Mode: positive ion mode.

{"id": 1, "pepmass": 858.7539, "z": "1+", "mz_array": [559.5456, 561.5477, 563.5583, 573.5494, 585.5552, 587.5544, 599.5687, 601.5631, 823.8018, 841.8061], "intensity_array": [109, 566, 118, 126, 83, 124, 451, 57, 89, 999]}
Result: Tentative composition C54H100NO6+. A better scan would help confirm this. Retention 27.0 min.

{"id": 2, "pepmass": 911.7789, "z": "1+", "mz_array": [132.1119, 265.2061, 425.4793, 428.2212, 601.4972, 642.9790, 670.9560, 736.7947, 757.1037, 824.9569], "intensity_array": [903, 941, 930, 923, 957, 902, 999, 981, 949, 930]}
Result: Tentative composition C57H103N2O6+. Another ion of the same compound would help confirm this. Retention 26.8 min.

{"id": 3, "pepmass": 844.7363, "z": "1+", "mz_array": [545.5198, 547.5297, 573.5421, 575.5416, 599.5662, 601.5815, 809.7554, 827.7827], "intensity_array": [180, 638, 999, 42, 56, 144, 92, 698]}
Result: Composition C53H98NO6+; not identified further. A better scan would help confirm this. Retention 26.7 min.

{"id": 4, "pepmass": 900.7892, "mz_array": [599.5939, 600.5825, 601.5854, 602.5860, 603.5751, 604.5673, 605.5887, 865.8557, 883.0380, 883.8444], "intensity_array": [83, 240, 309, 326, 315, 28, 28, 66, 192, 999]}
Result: Tentative composition C57H104NO6+. What was isolated is the M+2 isotope of that ion. Retention 27.3 min.

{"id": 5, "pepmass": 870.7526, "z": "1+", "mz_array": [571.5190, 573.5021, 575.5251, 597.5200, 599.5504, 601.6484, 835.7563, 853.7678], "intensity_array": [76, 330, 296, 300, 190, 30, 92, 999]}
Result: Tentative composition C55H100NO6+. Some main peaks are unassigned, so the spectrum may be mixed. Retention 26.9 min.

{"id": 6, "pepmass": 927.7383, "z": "1+", "mz_array": [575.5033, 597.4857, 601.5187, 623.5015, 625.5192, 645.4849, 647.5008, 648.5054, 671.5008, 927.7405], "intensity_array": [30, 32, 81, 135, 55, 102, 133, 33, 49, 999], "ion": ["C37H67O4+", "", "C39H69O4+", "", "C41H69O4+", "", "", "", "C43H68NaO4+", "C59H100NaO6+ (precursor)"]}
Result: Tentative composition C59H100NaO6+. Retention 27.1 min.

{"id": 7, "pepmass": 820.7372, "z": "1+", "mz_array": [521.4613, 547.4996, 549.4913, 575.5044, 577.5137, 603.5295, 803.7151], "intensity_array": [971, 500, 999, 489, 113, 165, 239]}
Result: Composition C51H98NO6+; not identified further. A better scan would help confirm this. Retention 27.1 min.

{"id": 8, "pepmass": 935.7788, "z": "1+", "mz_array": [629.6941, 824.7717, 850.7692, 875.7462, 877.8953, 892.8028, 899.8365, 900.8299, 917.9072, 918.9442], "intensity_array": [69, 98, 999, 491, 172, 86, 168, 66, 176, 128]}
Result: Tentative composition C59H103N2O6+. Another ion of the same compound would help confirm this. Retention 26.6 min.

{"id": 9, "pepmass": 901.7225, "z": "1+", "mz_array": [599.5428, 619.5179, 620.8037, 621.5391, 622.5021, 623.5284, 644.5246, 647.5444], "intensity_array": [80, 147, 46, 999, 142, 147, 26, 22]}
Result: Composition C57H98NaO6+; not identified further. A better scan would help confirm this. Retention 26.8 min.

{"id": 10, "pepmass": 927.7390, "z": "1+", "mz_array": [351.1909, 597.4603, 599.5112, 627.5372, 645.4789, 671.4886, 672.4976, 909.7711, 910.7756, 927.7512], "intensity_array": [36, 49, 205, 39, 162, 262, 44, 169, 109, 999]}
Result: Composition C59H100NaO6+; not identified further. A better scan would help confirm this. Retention 27.4 min.

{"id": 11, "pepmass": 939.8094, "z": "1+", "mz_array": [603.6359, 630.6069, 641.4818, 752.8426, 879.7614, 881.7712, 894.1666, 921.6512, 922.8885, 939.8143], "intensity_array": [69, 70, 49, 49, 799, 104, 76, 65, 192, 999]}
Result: Tentative composition C59H107N2O6+. Another ion of the same compound would help confirm this. Retention 27.3 min.

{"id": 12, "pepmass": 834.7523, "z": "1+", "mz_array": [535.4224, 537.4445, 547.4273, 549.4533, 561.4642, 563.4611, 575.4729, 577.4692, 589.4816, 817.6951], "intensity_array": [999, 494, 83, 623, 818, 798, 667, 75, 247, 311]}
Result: Composition C52H100NO6+; not identified further. Some main peaks are unassigned, so the spectrum may be mixed. Retention 27.4 min.

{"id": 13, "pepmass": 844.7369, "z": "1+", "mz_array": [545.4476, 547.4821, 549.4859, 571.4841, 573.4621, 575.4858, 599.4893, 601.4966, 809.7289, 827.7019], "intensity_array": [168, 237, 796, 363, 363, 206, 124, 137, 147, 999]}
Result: Composition C53H98NO6+; not identified further. A better scan would help confirm this. Retention 27.0 min.

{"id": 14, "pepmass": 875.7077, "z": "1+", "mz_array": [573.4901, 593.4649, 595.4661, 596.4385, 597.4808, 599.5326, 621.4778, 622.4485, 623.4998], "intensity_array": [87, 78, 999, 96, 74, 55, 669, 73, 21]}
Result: Tentative composition C55H96NaO6+. The call may need more than this one scan. Retention 26.8 min.

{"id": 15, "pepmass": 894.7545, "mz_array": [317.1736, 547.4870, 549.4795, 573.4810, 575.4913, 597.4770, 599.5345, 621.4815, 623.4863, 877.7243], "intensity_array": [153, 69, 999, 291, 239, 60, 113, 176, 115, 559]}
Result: Tentative composition C57H100NO6+. Retention 26.9 min.

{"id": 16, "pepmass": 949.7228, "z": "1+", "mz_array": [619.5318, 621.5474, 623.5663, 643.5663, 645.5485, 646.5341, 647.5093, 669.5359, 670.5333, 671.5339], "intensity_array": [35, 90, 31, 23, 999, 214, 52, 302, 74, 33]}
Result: Composition C61H98NaO6+; not identified further. A better scan would help confirm this. Retention 26.5 min.

{"id": 17, "pepmass": 849.6923, "z": "1+", "mz_array": [95.0853, 263.2368, 547.4723, 567.4393, 569.4538, 573.4875, 595.4692, 599.5039, 621.4850, 849.6938], "intensity_array": [11, 12, 134, 11, 156, 40, 51, 60, 83, 999], "ion": ["C7H11+", "C18H31O+", "C35H63O4+", "", "", "C37H65O4+", "C37H64NaO4+", "C39H67O4+", "C39H66NaO4+", "C53H94NaO6+ (precursor)"]}
Result: Tentative composition C53H94NaO6+. Retention 26.7 min.

{"id": 18, "pepmass": 875.7071, "z": "1+", "mz_array": [575.5524, 593.5101, 595.5194, 596.5703, 597.5365, 598.5239, 619.5264, 620.5149, 621.5410, 623.5562], "intensity_array": [84, 137, 854, 86, 987, 92, 999, 101, 244, 62], "ion": ["", "C35H70NaO5+", "", "", "", "", "C37H72NaO5+", "", "C37H74NaO5+", "C37H76NaO5+"]}
Result: Ion C55H96NaO6+, likely [M+Na]+ of C55H96O6; structure open. Likely class: Glycerolipids. A better scan would help confirm this. Confidence 0.91. Retention 26.9 min.

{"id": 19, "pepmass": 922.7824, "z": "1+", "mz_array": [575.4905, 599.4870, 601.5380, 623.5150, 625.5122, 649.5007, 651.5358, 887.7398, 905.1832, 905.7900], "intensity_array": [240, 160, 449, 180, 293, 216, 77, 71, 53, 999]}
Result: Tentative composition C59H104NO6+. Retention 27.1 min.

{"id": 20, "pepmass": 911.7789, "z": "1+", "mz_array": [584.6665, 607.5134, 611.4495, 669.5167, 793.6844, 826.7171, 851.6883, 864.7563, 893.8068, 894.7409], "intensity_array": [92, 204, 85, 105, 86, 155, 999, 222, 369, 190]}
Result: Composition C57H103N2O6+; not identified further. Another ion of the same compound would help confirm this. Retention 26.8 min.

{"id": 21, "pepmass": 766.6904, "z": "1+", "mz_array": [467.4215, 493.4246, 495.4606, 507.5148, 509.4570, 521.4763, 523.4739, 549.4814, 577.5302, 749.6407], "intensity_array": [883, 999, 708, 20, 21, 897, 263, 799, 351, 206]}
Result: Ion C47H92NO6+, likely [M+NH4]+ of C47H88O6; structure open. Retention 26.6 min.

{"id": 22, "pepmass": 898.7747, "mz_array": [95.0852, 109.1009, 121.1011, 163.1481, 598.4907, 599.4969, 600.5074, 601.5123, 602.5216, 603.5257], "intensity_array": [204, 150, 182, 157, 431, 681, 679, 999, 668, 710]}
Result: Composition C57H102NO6+; not identified further. What was isolated is the M+2 isotope of that ion. Retention 27.0 min.

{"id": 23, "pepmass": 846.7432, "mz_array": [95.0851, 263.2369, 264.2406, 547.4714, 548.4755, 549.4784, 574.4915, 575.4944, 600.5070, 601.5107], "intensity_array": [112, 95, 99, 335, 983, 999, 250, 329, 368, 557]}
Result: Composition C53H98NO6+; not identified further. What was isolated is the M+2 isotope of that ion. Retention 26.7 min.

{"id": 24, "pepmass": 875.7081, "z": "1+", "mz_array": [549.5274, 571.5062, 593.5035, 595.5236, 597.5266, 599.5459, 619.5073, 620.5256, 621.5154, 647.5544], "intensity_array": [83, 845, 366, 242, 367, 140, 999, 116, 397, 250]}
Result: Composition C55H96NaO6+; not identified further. A better scan would help confirm this. Retention 27.1 min.

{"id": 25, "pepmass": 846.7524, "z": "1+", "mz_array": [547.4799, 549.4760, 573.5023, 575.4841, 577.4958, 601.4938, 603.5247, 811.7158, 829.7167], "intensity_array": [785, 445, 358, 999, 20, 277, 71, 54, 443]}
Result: Tentative composition C53H100NO6+. A better scan would help confirm this. Retention 27.1 min.

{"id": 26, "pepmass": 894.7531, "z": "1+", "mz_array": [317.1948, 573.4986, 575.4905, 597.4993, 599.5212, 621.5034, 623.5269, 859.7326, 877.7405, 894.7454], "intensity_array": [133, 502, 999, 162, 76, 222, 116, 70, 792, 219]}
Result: Tentative composition C57H100NO6+. Retention 26.7 min.

{"id": 27, "pepmass": 925.7243, "z": "1+", "mz_array": [597.5085, 598.5186, 621.5383, 622.5259, 645.5325, 646.6030, 669.5443, 670.5432, 907.8208, 908.9120], "intensity_array": [802, 151, 812, 135, 459, 117, 999, 215, 275, 185], "ion": ["C36H69O6+", "", "", "", "", "", "", "", "", ""]}
Result: Ion C59H98NaO6+, likely [M+Na]+ of C59H98O6; structure open. Likely class: Glycerolipids. A better scan would help confirm this. Confidence 0.91. Retention 27.0 min.

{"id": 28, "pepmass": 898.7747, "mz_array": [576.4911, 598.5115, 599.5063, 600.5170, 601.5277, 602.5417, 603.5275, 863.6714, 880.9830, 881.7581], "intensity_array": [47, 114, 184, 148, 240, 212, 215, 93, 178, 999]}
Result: Composition C57H102NO6+; not identified further. What was isolated is the M+2 isotope of that ion. Retention 27.0 min.

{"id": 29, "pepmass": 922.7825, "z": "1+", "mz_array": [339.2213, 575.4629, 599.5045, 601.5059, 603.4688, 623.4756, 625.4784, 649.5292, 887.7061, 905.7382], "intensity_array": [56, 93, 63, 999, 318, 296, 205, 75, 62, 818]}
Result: Tentative composition C59H104NO6+. Retention 27.2 min.

{"id": 30, "pepmass": 898.7822, "z": "1+", "mz_array": [599.5392, 601.5400, 603.5232, 863.7668, 881.7670], "intensity_array": [516, 604, 85, 70, 999], "ion": ["C40H71O3+", "C36H73O6+", "", "", ""]}
Result: Tentative composition C57H104NO6+. Confidence 0.59. Retention 27.3 min.

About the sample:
Organism: Homo sapiens
Instrument: LTQ Velos ETD
Study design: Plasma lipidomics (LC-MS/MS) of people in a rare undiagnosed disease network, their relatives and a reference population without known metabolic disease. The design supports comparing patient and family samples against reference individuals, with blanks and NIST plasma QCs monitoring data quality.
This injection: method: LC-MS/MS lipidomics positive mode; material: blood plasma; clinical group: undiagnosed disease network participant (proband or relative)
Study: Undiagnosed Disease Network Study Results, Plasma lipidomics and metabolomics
